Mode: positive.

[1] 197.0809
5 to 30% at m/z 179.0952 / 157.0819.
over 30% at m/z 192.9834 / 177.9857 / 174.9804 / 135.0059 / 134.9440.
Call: The ion is C8H14NaO4+. Another ion of the same compound would help confirm this. Observed at 2.7 min.

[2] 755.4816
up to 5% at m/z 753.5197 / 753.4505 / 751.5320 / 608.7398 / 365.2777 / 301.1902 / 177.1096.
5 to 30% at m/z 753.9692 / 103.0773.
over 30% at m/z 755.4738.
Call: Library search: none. Formula: undetermined. Low-mass fragments fit 103.0773 C5H11O2+. Observed at 4.6 min.

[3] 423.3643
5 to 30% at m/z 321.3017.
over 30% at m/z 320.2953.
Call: Tentatively CCCCCC=CCC=CCCCCCCCC(=O)NCCC[N+](C)(C)CC(=O)[O-] or a related isomer (C25H46N2O3, [M+H]+). (p = 0.53). Observed at 5.6 min.
Peak assignments: 320.2953 = C21H38NO+
Candidates for C25H46N2O3 [M+H]+, with the chance of each: CCCCCC=CCC=CCCCCCCCC(=O)NCCC[N+](C)(C)CC(=O)[O-]: 53% | something else: 47%

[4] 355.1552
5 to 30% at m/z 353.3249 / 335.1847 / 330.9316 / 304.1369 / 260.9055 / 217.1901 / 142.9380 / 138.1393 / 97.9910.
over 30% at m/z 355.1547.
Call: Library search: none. Formula: undetermined. Observed at 5.9 min.

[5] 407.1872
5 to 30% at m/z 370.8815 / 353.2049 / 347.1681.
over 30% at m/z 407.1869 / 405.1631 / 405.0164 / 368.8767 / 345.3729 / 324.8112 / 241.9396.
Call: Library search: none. Formula: undetermined. Precursor loses C2H4O2 to 347.1681. Observed at 5.9 min.

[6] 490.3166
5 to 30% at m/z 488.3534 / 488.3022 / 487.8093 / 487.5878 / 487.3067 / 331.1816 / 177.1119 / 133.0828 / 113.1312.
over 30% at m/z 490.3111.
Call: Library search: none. Formula: undetermined. Low-mass fragments fit 113.1312 C8H17+. Observed at 6.5 min.

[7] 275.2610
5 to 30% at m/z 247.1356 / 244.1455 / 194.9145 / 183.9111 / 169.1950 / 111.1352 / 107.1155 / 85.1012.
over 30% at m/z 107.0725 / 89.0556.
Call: Tentative composition C16H35O3+. A better scan would help confirm this. Much of the strong signal is not assigned to this ion. Observed at 6.7 min.

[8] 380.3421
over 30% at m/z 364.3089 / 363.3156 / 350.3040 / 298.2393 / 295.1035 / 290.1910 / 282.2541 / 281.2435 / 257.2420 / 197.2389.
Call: Tentative composition C20H46NO5+. A better scan would help confirm this. Much of the strong signal is not assigned to this ion. Observed at 6.7 min.

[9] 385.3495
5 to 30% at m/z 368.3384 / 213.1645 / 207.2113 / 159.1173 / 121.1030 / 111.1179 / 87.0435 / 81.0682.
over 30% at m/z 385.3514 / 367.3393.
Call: Tentative composition C27H45O+. Likely class: Steroids and steroid derivatives. (p = 0.84). Observed at 8.0 min.
Peak assignments: 385.3514 = C27H45O+ (precursor) | 367.3393 = C27H43+ (loss of H2O) | 213.1645 = C16H21+ | 207.2113 = C15H27+ | 159.1173 = C12H15+ | 121.1030 = C9H13+ | 111.1179 = C8H15+ | 81.0682 = C6H9+
Candidates for C27H44O [M+H]+, with the chance of each: Vitamin D3, C=C1CCC(O)CC1=CC=C1CCCC2(C)C1CCC2C(C)CCCC(C)C: 8% | Previtamin D3, CC1=C(C=CC2=CCCC3(C)C2CCC3C(C)CCCC(C)C)CC(O)CC1: 3% | something else: 89%

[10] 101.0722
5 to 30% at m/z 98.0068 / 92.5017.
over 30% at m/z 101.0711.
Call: Tentative composition C4H9N2O+. A better scan would help confirm this. Observed at 8.3 min.

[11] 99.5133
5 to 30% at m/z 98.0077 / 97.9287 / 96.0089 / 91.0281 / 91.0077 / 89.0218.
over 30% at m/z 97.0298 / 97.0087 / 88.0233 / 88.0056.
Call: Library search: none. Formula: undetermined. Observed at 10.0 min.

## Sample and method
Organism or sample type: Homo sapiens
MS platform: maXis
Method: C18 reverse phase, ESI positive, maXis
Extract: ethanol-water 1:1
Material: facial skin swab
Clinical group: healthy
Project: Shiseido skin samples
MassIVE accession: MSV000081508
